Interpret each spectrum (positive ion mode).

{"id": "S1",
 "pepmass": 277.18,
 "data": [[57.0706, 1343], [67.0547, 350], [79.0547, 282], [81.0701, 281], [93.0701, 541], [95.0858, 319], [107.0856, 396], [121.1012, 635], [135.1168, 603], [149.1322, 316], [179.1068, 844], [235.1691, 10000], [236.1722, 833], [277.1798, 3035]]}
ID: Small ions: 93.0701 C7H9+. No formula scored well. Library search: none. RT 4.4 min.

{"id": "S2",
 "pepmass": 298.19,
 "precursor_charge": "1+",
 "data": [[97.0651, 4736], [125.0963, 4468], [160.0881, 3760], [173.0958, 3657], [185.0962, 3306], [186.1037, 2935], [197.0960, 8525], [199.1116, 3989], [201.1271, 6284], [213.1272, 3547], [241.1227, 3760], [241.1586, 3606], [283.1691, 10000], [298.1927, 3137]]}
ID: Small ions: 173.0958 C12H13O+, 125.0963 C8H13O+, 97.0651 C6H9O+. No formula scored well. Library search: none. RT 4.3 min.

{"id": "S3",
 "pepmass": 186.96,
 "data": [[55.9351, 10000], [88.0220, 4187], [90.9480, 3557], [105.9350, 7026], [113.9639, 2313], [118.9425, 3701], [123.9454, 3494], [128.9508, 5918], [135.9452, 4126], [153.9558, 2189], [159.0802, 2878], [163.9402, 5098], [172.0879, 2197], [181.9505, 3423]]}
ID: Reads as inorganic or metal-containing ion. RT 4.4 min.

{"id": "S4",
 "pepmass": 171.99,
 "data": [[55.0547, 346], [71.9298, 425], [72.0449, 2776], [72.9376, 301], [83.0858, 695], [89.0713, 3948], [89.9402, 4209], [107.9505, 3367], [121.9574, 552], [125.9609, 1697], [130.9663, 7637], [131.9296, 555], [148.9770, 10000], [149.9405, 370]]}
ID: Reads as inorganic or metal-containing ion. RT 4.2 min.

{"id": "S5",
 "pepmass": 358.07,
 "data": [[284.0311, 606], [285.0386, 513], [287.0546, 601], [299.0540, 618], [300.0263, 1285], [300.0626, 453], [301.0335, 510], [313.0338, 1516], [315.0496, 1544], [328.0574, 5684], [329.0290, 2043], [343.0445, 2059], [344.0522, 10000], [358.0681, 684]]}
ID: Probably not a sample metabolite as such: iron adduct ion, FeC14H22O7+. RT 4.3 min.

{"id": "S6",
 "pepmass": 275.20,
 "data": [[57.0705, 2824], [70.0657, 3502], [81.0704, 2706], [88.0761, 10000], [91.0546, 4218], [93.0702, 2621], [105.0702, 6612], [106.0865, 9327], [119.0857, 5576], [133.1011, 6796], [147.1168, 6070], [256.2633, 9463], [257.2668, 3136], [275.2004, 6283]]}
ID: Small ions: 119.0857 C9H11+, 105.0702 C8H9+, 93.0702 C7H9+, 91.0546 C7H7+, 81.0704 C6H9+, 70.0657 C4H8N+. Possible markers: 91.0546 (benzyl or tropylium), 70.0657 (proline immonium). No formula scored well. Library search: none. RT 4.3 min.

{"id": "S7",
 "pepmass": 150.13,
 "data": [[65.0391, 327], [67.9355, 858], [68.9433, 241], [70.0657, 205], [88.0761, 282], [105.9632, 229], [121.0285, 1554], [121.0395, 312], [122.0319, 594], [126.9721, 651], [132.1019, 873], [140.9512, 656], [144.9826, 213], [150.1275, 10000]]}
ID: Small ions: 70.0657 C4H8N+, 65.0391 C5H5+. No formula scored well. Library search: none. RT 4.2 min.

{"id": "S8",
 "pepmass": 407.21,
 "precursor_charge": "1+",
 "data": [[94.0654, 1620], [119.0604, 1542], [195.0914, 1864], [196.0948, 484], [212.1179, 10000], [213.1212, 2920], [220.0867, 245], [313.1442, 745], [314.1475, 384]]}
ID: Small ions: 119.0604 C7H7N2+, 94.0654 C6H8N+. No formula scored well. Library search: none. RT 4.1 min.

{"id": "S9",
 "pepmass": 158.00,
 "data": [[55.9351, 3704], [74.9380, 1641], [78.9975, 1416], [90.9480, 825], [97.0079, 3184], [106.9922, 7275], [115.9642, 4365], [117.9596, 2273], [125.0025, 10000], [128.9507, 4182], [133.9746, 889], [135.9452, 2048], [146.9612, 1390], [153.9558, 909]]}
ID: Reads as inorganic or metal-containing ion. RT 4.6 min.

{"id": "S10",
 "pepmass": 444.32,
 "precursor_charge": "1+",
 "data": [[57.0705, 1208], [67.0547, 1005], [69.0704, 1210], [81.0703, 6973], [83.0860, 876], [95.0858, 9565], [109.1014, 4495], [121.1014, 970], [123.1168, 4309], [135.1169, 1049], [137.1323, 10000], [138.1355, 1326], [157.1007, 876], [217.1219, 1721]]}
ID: Small ions: 137.1323 C10H17+, 123.1168 C9H15+, 109.1014 C8H13+, 95.0858 C7H11+, 83.0860 C6H11+, 81.0703 C6H9+, 69.0704 C5H9+, 67.0547 C5H7+. No formula scored well. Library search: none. RT 4.5 min.

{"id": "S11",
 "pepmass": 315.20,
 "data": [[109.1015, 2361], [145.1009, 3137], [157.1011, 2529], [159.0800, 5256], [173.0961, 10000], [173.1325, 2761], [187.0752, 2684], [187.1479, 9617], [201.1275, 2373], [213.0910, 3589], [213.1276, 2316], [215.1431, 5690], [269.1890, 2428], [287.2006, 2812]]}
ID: Small ions: 109.1015 C8H13+. No formula scored well. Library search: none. RT 4.4 min.

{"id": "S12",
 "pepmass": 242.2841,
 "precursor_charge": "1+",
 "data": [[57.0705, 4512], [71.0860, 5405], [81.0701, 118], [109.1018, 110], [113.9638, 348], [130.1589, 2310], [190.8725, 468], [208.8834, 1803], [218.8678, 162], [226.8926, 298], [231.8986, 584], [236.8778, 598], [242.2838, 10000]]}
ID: Small ions: 130.1589 C8H20N+, 71.0860 C5H11+. No formula scored well. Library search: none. RT 4.5 min.

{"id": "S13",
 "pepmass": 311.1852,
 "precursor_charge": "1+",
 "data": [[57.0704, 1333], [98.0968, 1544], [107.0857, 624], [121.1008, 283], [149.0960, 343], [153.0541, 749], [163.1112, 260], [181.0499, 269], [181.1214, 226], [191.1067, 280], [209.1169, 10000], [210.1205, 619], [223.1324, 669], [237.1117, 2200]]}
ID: Small ions: 107.0857 C8H11+, 98.0968 C6H12N+, 57.0704 C4H9+. No formula scored well. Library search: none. RT 4.5 min.

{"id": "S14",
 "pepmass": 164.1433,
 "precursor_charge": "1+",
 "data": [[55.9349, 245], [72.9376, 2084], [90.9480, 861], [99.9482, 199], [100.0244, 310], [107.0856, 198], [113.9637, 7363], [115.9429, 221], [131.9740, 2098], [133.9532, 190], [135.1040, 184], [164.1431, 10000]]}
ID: Reads as inorganic or metal-containing ion. RT 4.5 min.

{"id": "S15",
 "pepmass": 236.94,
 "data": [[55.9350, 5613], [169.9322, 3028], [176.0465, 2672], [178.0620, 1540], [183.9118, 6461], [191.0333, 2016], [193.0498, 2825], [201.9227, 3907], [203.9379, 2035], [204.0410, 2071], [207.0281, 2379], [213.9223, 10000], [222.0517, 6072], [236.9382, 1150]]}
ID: Probably not a sample metabolite as such: iron adduct ion, FeC9H6O2Cl+. RT 4.1 min.

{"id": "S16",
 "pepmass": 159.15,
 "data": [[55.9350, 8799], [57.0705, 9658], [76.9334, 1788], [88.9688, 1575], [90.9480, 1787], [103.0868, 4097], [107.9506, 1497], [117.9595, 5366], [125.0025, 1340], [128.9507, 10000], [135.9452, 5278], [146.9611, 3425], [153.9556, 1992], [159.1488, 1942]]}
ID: Small ions: 103.0868 C4H11N2O+. No formula scored well. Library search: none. RT 4.5 min.

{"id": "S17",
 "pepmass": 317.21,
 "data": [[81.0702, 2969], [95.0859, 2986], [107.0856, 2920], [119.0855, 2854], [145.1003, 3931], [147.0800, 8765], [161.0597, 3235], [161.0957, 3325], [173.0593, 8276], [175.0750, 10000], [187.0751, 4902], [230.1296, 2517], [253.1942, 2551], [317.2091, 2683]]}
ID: Small ions: 161.0957 C11H13O+, 147.0800 C10H11O+, 119.0855 C9H11+, 107.0856 C8H11+, 95.0859 C7H11+, 81.0702 C6H9+. No formula scored well. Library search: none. RT 4.4 min.

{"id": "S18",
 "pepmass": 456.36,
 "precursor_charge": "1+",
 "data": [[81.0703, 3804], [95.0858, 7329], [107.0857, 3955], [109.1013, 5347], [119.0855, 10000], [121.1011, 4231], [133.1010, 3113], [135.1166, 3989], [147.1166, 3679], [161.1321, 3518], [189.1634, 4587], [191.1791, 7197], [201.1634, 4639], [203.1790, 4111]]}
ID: Small ions: 161.1321 C12H17+, 119.0855 C9H11+, 109.1013 C8H13+, 107.0857 C8H11+, 95.0858 C7H11+, 81.0703 C6H9+. No formula scored well. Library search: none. RT 4.6 min.

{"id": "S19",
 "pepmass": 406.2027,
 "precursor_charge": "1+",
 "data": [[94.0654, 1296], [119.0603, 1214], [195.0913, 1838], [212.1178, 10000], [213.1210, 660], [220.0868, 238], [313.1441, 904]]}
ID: Small ions: 119.0603 C7H7N2+, 94.0654 C6H8N+. No formula scored well. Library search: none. RT 4.1 min.

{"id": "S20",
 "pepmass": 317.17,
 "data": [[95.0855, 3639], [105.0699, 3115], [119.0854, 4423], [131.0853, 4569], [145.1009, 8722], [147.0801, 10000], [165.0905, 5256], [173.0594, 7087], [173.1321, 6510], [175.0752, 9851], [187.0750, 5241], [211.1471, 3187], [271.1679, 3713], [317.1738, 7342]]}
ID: Small ions: 173.1321 C13H17+, 147.0801 C10H11O+, 119.0854 C9H11+, 105.0699 C8H9+, 95.0855 C7H11+. No formula scored well. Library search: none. RT 4.2 min.

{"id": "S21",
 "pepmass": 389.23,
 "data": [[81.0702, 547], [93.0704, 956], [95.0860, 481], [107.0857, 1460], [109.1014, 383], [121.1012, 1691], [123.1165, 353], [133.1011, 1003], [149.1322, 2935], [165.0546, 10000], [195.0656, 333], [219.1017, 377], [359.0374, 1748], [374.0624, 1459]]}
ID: Small ions: 149.1322 C11H17+, 107.0857 C8H11+, 93.0704 C7H9+, 81.0702 C6H9+. No formula scored well. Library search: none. RT 4.2 min.

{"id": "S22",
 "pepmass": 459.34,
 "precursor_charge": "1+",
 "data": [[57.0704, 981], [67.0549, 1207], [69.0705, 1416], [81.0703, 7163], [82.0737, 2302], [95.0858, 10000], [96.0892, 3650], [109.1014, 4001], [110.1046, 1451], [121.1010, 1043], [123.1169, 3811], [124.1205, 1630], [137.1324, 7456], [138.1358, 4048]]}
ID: Small ions: 137.1324 C10H17+, 123.1169 C9H15+, 109.1014 C8H13+, 95.0858 C7H11+, 81.0703 C6H9+, 57.0704 C4H9+. No formula scored well. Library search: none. RT 4.6 min.

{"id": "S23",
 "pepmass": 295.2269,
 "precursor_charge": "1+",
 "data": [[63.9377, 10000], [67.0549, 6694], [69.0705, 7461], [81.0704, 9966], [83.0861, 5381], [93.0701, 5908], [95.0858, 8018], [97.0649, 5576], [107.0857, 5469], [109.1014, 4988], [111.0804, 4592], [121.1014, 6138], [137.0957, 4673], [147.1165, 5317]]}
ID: Small ions: 137.0957 C9H13O+, 111.0804 C7H11O+, 109.1014 C8H13+, 107.0857 C8H11+, 97.0649 C6H9O+, 95.0858 C7H11+, 93.0701 C7H9+, 83.0861 C6H11+, 81.0704 C6H9+. No formula scored well. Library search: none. RT 4.6 min.

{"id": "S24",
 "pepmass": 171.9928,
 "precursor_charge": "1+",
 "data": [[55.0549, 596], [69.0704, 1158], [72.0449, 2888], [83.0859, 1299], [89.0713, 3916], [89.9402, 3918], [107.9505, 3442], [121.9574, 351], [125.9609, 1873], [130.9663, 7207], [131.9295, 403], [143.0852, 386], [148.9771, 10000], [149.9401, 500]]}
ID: Reads as inorganic or metal-containing ion. RT 4.1 min.

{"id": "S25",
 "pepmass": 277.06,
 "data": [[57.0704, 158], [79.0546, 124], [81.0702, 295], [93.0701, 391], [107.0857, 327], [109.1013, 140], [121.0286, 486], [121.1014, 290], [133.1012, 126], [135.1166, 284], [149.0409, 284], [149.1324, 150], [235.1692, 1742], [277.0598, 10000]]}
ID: Small ions: 93.0701 C7H9+, 81.0702 C6H9+, 79.0546 C6H7+, 57.0704 C4H9+. No formula scored well. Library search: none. RT 4.4 min.

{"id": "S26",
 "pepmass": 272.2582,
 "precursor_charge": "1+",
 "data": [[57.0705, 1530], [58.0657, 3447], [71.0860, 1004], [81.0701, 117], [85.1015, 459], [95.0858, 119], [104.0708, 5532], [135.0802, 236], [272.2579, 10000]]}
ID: Small ions: 104.0708 C4H10NO2+, 85.1015 C6H13+, 71.0860 C5H11+. No formula scored well. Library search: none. RT 4.5 min.

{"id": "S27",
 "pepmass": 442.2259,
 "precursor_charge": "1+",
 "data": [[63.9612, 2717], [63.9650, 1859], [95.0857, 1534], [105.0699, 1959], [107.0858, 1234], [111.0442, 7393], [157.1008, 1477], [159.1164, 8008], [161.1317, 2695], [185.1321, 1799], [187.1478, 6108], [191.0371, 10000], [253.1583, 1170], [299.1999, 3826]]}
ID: Small ions: 157.1008 C12H13+, 111.0442 C6H7O2+, 107.0858 C8H11+, 105.0699 C8H9+, 95.0857 C7H11+. No formula scored well. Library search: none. RT 4.4 min.

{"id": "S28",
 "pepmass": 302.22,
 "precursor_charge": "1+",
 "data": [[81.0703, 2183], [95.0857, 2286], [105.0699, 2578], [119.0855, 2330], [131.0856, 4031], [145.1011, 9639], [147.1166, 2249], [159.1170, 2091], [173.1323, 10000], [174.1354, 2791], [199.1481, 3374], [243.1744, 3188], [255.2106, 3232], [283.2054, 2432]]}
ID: Likely formula C20H30O3 ([M+H-H2O]+, ion C20H29O2+). The selected precursor is its M+1 isotope peak. RT 4.6 min.

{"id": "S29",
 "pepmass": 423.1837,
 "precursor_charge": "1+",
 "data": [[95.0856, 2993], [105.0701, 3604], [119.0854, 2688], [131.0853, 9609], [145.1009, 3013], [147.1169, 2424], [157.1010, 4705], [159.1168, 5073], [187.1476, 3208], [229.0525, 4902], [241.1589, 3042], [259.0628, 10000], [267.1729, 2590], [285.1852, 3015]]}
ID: Small ions: 159.1168 C12H15+, 157.1010 C12H13+, 145.1009 C11H13+, 131.0853 C10H11+, 119.0854 C9H11+, 105.0701 C8H9+, 95.0856 C7H11+. No formula scored well. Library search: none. RT 4.6 min.

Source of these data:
Sample origin: Euphorbiaceae
Instrument: Q-Exactive Plus
Preparation in this study: Crude EtOAc extracts of plant material; Q-Exactive Plus, data-dependent MS2, positive ionisation mode.
Sample: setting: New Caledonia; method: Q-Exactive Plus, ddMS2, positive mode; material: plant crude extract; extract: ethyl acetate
Study: New Caledonian Euphorbiaceae part1
MassIVE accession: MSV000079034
